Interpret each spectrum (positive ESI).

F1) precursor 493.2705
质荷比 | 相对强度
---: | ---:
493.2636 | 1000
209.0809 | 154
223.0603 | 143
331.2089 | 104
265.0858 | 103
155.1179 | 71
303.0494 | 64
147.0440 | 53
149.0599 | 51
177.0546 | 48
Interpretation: Low-mass fragments fit 155.1179 C8H15N2O+. tR 148 s.

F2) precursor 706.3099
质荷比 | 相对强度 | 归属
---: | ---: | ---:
140.0682 | 1000 | 
375.1445 | 447 | C20H23O7+
403.1400 | 197 | C21H23O8+
233.0846 | 131 | C16H11NO+•
209.0836 | 127 | C14H11NO+•
376.1548 | 115 | C23H22NO4+
385.1361 | 99 | C14H25O12+
127.0403 | 90 | 
263.0953 | 90 | 
181.0515 | 74 | 
Interpretation: Ion C35H48NO14+, likely [M+NH4]+ of C35H44O14; structure open. This scan alone may not settle the call. (p = 0.76). tR 149 s.

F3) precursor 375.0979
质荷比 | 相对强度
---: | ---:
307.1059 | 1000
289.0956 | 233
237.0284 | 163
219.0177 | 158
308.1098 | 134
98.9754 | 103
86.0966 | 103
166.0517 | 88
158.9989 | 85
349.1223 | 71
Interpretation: Likely iron adduct ion: FeC15H24N2O4Na+. (p = 0.56). tR 151 s.

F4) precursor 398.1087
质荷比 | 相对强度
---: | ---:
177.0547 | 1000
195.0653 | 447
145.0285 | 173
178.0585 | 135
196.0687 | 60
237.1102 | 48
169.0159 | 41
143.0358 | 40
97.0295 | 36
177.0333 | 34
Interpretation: Formula candidates: C14H22N3NaO7P+ (85% of fragment height). tR 151 s.

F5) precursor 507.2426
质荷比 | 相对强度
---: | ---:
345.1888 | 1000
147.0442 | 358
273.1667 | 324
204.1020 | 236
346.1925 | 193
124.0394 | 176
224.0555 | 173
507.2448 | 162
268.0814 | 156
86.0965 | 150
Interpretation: Mass differences fit C6H10O5 to 345.1888. Low-mass fragments fit 124.0394 C6H6NO2+, 86.0965 C5H12N+. tR 152 s.

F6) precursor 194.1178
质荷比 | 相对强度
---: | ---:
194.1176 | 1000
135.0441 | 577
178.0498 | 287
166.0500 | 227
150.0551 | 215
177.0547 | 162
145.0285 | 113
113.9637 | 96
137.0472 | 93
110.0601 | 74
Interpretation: Ion C11H16NO2+, likely [M+H]+ of C11H15NO2; structure open. tR 152 s.

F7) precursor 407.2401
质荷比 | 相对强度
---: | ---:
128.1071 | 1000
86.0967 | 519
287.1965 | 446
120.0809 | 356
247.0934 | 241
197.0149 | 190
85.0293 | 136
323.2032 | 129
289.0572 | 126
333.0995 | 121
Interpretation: Low-mass fragments fit 128.1071 C7H14NO+, 120.0809 C8H10N+, 86.0967 C5H12N+. tR 153 s.

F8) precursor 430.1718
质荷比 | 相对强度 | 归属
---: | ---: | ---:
216.1233 | 1000 | C10H18NO4+
147.0805 | 954 | C10H11O+
159.0653 | 277 | C7H11O4+
165.0911 | 254 | C10H13O2+
123.1168 | 238 | C9H15+
127.0391 | 157 | C6H7O3+
217.1266 | 141 | 
148.0838 | 135 | 
105.0184 | 129 | C3H5O4+
115.0390 | 127 | C5H7O3+
Interpretation: Tentative composition C19H28NO10+. (p = 0.90). tR 153 s.

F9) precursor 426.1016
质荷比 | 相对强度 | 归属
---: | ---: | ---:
176.0320 | 1000 | C7H7NNaO3+
426.1010 | 638 | precursor
185.0449 | 317 | C8H9O5+
265.1451 | 266 | 
338.0841 | 243 | C13H17NNaO8+ (loss of C3H4O3)
263.1249 | 164 | C13H20NaO4+
177.0376 | 109 | 
85.0293 | 105 | C4H5O2+
315.1096 | 85 | 
127.0396 | 45 | C6H7O3+
Interpretation: Ion C16H21NNaO11+, likely [M+Na]+ of C16H21NO11; structure open. (p = 0.79). tR 153 s.

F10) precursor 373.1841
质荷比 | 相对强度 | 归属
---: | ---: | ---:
373.1839 | 1000 | precursor
211.1306 | 856 | C10H20NaO3+
185.0448 | 211 | C8H9O5+
166.0499 | 188 | 
194.0448 | 143 | 
212.1338 | 104 | 
201.0573 | 64 | 
211.1008 | 61 | 
307.1086 | 48 | 
109.0296 | 46 | 
Interpretation: Tentative composition C16H30NaO8+. (p = 0.76). tR 154 s.

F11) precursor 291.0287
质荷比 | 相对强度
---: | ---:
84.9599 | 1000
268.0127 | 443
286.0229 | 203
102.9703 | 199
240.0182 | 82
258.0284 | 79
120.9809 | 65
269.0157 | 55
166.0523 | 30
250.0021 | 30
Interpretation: Likely calcium adduct ion: CaC11H11N2O5+. (p = 0.65). tR 154 s.

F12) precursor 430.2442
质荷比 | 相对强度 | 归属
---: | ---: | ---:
216.1233 | 1000 | C10H18NO4+
159.0653 | 289 | C7H11O4+ (piece *CCOC(=O)CCC(=O)OC)
430.2434 | 287 | precursor
123.1169 | 245 | C9H15+
217.1266 | 125 | 
115.0390 | 125 | C5H7O3+ (piece *C(=O)CCC(=O)OC)
102.0914 | 83 | C5H12NO+
81.0701 | 75 | C6H9+
84.0809 | 70 | C5H10N+ tetrahydropyridinium (piperidine type)
99.0441 | 64 | C5H7O2+
Interpretation: [M+H]+ of C21H35NO8, probably COC(=O)CCC(=O)OCCN1C(C)(C)CC(OC(=O)CCC(=O)OC)CC1(C)C. (p = 0.78). tR 155 s.
Ranked candidates for C21H35NO8 [M+H]+: COC(=O)CCC(=O)OCCN1C(C)(C)CC(OC(=O)CCC(=O)OC)CC1(C)C (0.78); other (0.22)

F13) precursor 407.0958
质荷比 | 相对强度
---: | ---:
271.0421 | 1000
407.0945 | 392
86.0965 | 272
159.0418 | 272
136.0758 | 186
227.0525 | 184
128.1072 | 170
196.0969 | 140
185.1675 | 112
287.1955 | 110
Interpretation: Low-mass fragments fit 136.0758 C8H10NO+, 128.1072 C7H14NO+, 86.0965 C5H12N+. tR 156 s.

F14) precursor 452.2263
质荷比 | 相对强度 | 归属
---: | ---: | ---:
298.2009 | 1000 | C16H28NO4+
84.0809 | 527 | C5H10N+
166.1591 | 297 | C11H20N+
123.1169 | 190 | C9H15+
299.2039 | 186 | 
452.2265 | 159 | precursor
291.1246 | 84 | 
86.0973 | 74 | C5H12N+
127.0404 | 57 | 
298.1697 | 46 | 
Interpretation: [M+Na]+ of C21H35NO8; best candidate, uncertain: COC(=O)CCC(=O)OCCN1C(C)(C)CC(OC(=O)CCC(=O)OC)CC1(C)C. (p = 0.51). tR 156 s.
Ranked candidates for C21H35NO8 [M+Na]+: COC(=O)CCC(=O)OCCN1C(C)(C)CC(OC(=O)CCC(=O)OC)CC1(C)C (0.51); other (0.49)

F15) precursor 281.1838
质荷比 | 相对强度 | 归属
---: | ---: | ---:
281.1834 | 1000 | precursor
91.0551 | 155 | C7H7+
84.9604 | 58 | 
121.0293 | 48 | C7H5O2+
234.9643 | 44 | 
216.9533 | 36 | 
93.0704 | 34 | C7H9+
81.0710 | 33 | 
223.1338 | 31 | 
95.0861 | 31 | C7H11+
Interpretation: Likely Leu-leu-ome, COC(=O)C(CC(C)C)NC(=O)C(N)CC(C)C or a close isomer (C13H26N2O3, [M+Na]+). This ion alone may not settle the call. (p = 0.73). tR 158 s.

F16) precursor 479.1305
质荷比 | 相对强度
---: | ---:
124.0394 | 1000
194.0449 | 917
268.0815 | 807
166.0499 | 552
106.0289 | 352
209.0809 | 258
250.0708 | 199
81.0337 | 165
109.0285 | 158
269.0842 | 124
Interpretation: Low-mass fragments fit 124.0394 C6H6NO2+, 109.0285 C6H5O2+, 81.0337 C5H5O+. tR 158 s.

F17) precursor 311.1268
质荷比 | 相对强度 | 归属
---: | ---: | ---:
251.1064 | 1000 | C17H15O2+ (loss of C2H4O2)
137.0599 | 879 | C8H9O2+
279.1008 | 543 | C18H15O3+ (loss of CH4O)
219.0809 | 507 | C16H11O+ (loss of C3H8O3)
187.0752 | 286 | C12H11O2+
248.9001 | 273 | 
252.1137 | 228 | C17H16O2+•
266.9150 | 224 | 
149.0254 | 217 | 
191.0878 | 182 | 
Interpretation: Tentative composition C19H19O4+. This scan alone may not settle the call. (p = 0.72). tR 159 s.

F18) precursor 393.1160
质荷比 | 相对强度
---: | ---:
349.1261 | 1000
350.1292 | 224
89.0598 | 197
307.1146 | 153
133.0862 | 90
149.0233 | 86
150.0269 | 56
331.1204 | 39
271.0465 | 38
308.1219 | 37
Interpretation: Mass differences fit CO2 to 349.1261, C3H2O3 to 307.1146. Low-mass fragments fit 133.0862 C6H13O3+, 89.0598 C4H9O2+. tR 160 s.

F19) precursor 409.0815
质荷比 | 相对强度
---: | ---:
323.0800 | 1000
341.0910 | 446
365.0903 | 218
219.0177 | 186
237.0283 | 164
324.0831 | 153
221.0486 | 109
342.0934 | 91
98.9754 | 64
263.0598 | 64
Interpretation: Formula candidates: C16H17N4O7S+ (90% of fragment height); C15H23O9P2+ (89% of fragment height). Mass differences fit C3H2O3 to 323.0800. tR 160 s.

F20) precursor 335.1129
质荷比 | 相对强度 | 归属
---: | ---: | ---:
85.0285 | 1000 | C4H5O2+
133.0648 | 815 | C9H9O+
105.0700 | 366 | C8H9+
189.0394 | 244 | C7H9O6+
232.0710 | 229 | 
171.0290 | 186 | C7H7O5+
189.0939 | 174 | 
117.0711 | 96 | 
213.0949 | 94 | 
335.1169 | 90 | 
Interpretation: Tentative composition C17H19O7+. This ion alone may not settle the call. (p = 0.64). tR 160 s.

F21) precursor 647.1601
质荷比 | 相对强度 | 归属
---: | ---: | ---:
647.1592 | 1000 | precursor
331.0994 | 298 | C12H20NaO9+
338.0454 | 109 | 
140.0697 | 100 | 
339.0520 | 31 | 
535.3056 | 29 | 
335.2851 | 28 | 
362.7122 | 26 | 
295.6750 | 24 | 
122.0977 | 24 | 
Interpretation: Likely isorhamnetin-3-O-rutinoside, COc1cc(-c2oc3cc(O)cc(O)c3c(=O)c2OC2OC(COC3OC(C)C(O)C(O)C3O)C(O)C(O)C2O)ccc1O or a close isomer (C28H32O16, [M+Na]+). This scan alone may not settle the call. (p = 0.81). tR 161 s.
Ranked candidates for C28H32O16 [M+Na]+: isorhamnetin-3-O-rutinoside, COc1cc(-c2oc3cc(O)cc(O)c3c(=O)c2OC2OC(COC3OC(C)C(O)C(O)C3O)C(O)C(O)C2O)ccc1O (0.13); Isorhamnetin 3-O-neohesperidoside, COc1cc(-c2oc3cc(O)cc(O)c3c(=O)c2OC2OC(CO)C(O)C(O)C2OC2OC(C)C(O)C(O)C2O)ccc1O (0.08); 7-O-Methylrutin, COc1cc(O)c2c(=O)c(OC3OC(COC4OC(C)C(O)C(O)C4O)C(O)C(O)C3O)c(-c3ccc(O)c(O)c3)oc2c1 (0.04); other (0.75)

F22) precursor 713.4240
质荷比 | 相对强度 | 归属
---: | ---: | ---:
216.1232 | 1000 | C10H18NO4+
298.2004 | 459 | C16H28NO4+
713.4255 | 395 | precursor
123.1170 | 369 | C9H15+
84.0809 | 349 | C5H10N+
159.0654 | 331 | C7H11O4+
217.1299 | 151 | 
81.0708 | 138 | C6H9+
499.3098 | 122 | C23H47O11+
166.1614 | 117 | 
Interpretation: Tentative composition C36H61N2O12+. (p = 0.67). tR 162 s.

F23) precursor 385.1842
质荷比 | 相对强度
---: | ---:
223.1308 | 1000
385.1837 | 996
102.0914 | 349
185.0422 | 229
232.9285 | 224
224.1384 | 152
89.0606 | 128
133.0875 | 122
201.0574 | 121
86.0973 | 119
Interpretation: Mass differences fit C6H10O5 to 223.1308. Low-mass fragments fit 102.0914 C5H12NO+. tR 162 s.

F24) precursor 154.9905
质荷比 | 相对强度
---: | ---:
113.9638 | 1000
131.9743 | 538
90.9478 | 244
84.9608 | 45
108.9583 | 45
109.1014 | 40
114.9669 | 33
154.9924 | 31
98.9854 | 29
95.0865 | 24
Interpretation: Likely inorganic or metal-containing ion. (p = 0.80). tR 162 s.

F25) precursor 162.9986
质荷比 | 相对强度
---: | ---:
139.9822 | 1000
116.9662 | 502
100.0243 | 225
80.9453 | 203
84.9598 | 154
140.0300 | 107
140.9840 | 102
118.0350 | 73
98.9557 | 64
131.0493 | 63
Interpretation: Likely inorganic or metal-containing ion. (p = 0.80). tR 163 s.

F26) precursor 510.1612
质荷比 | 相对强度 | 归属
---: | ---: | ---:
302.1017 | 1000 | C16H16NO5+
330.0969 | 376 | C17H16NO6+
303.1048 | 189 | 
331.0991 | 89 | 
140.0682 | 82 | 
348.1102 | 70 | 
347.0804 | 48 | 
302.0705 | 41 | 
242.0829 | 33 | 
85.0289 | 28 | 
Interpretation: Tentative composition C23H28NO12+. This scan alone may not settle the call. (p = 0.69). tR 164 s.

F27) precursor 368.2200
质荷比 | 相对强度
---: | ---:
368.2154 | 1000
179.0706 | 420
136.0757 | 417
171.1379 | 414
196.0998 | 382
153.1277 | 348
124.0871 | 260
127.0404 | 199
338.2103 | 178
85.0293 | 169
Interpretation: Formula candidates: C16H35NO6P+ (58% of fragment height). Mass differences fit CH2O to 338.2103. Low-mass fragments fit 153.1277 C10H17O+, 136.0757 C8H10NO+, 124.0871 C6H10N3+. tR 164 s.

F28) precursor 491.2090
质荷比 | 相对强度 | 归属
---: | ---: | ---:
491.2089 | 1000 | precursor
347.0950 | 873 | C12H20NaO10+
265.0903 | 138 | C8H18NaO8+
348.0981 | 130 | 
133.1028 | 117 | 
251.0743 | 96 | C7H16NaO8+
155.1200 | 92 | 
229.2045 | 63 | 
86.0970 | 56 | 
140.0694 | 34 | 
Interpretation: [M+Na]+ of C20H36O12; a weak lead is Nonioside C, CCCCCCCC(=O)OC1OC(COC2OC(CO)C(O)C(O)C2O)C(O)C(O)C1O or something close to it. (p = 0.52). tR 165 s.
Ranked candidates for C20H36O12 [M+Na]+: Nonioside C, CCCCCCCC(=O)OC1OC(COC2OC(CO)C(O)C(O)C2O)C(O)C(O)C1O (0.52); CCCCCCCC(=O)OC1(C2(CO)OC(CO)C(O)C2O)OC(CO)C(O)C(O)C1O (0.04); CCCCCCCC(=O)OC1OC(CO)C(OC2OC(CO)C(O)C(O)C2O)C(O)C1O (0.03); other (0.41)

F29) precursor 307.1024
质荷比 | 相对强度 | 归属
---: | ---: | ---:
127.0391 | 1000 | C6H7O3+
103.0390 | 722 | C4H7O3+
85.0285 | 615 | C4H5O2+
117.0909 | 491 | C6H13O2+
99.0451 | 220 | C5H7O2+
109.0294 | 203 | C6H5O2+
97.0294 | 197 | C5H5O2+
145.0514 | 182 | 
187.0626 | 142 | 
175.1345 | 79 | 
Interpretation: Tentative composition C12H19O9+. This spectrum alone may not be enough to confirm it. (p = 0.81). tR 167 s.
Ranked candidates: CC(O)(CC(=O)O)CC(=O)OCC1OC(O)C(O)C(O)C1O as [M+H-H2O]+ (0.28); OCC1=CC(O)C(O)C(OC2C(CO)OC(O)C(O)C2O)O1 as [M+H-H2O]+ (0.03); CC(=O)OCC1OC(OC2COC(=O)C2)C(O)C(O)C1O as [M+H]+ (in silico) (0.03); other (0.66)

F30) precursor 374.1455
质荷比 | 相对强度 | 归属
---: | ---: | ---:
119.0340 | 1000 | C4H7O4+
97.0284 | 245 | C5H5O2+
127.0390 | 242 | C6H7O3+
101.0234 | 228 | C4H5O3+
109.0285 | 178 | C6H5O2+
145.0497 | 161 | C6H9O4+
173.0445 | 139 | C7H9O5+
146.1174 | 133 | 
86.0966 | 129 | 
85.0285 | 106 | C4H5O2+
Interpretation: Ion C16H24NO9+, likely [M+NH4]+ of C16H20O9; structure open. (p = 0.89). tR 167 s.
Ranked candidates for C16H20O9 [M+NH4]+: COC(=O)CC(=O)OCC1OC(Oc2ccccc2)C(O)C(O)C1O (in silico) (0.16); other (0.84)

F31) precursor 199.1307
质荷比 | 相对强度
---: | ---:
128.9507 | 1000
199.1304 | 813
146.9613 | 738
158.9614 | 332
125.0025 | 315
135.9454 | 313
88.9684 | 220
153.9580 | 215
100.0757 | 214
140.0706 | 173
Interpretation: Low-mass fragments fit 140.0706 C7H10NO2+. tR 168 s.

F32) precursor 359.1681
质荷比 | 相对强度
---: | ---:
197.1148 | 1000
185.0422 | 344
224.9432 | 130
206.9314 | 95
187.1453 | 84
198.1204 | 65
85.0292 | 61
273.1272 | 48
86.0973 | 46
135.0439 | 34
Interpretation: Formula candidates: C15H28NaO8+ (51% of fragment height). Mass differences fit C6H10O5 to 197.1148. Low-mass fragments fit 85.0292 C4H5O2+. tR 168 s.

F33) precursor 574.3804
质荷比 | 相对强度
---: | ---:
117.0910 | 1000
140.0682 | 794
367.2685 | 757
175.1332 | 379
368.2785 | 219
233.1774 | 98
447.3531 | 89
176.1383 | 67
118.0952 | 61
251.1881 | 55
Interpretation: Low-mass fragments fit 117.0910 C6H13O2+. tR 169 s.

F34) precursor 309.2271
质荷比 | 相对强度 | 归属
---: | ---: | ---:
117.0910 | 1000 | C6H13O2+
175.1332 | 161 | C9H19O3+
118.0956 | 73 | 
309.2316 | 70 | 
99.0814 | 66 | C6H11O+
115.0765 | 46 | C6H11O2+
149.0243 | 42 | 
251.1881 | 27 | 
107.0498 | 27 | 
95.0864 | 24 | 
Interpretation: Ion C15H33O6+, likely [M+H]+ of C15H32O6; structure open. Likely class: Organooxygen compounds. This scan alone may not settle the call. (p = 0.88). tR 169 s.
Ranked candidates for C15H32O6 [M+H]+: PPG (5), CC(O)COC(C)COC(C)COC(C)COC(C)CO (0.20); OCCCOCCCOCCCOCCCOCCCO (0.07); CC(O)COCC(C)OC(C)COCC(C)OC(C)CO (0.03); other (0.70)

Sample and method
Species: Zea mays with Bacillus subtilis
Instrument: Q-Exactive
Study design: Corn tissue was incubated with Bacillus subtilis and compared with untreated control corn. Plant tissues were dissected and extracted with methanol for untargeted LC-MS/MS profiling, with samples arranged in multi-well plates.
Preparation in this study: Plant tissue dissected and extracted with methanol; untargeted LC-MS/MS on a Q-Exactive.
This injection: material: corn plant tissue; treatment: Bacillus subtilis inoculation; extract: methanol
Title: Corn-Bacillus Interaction V
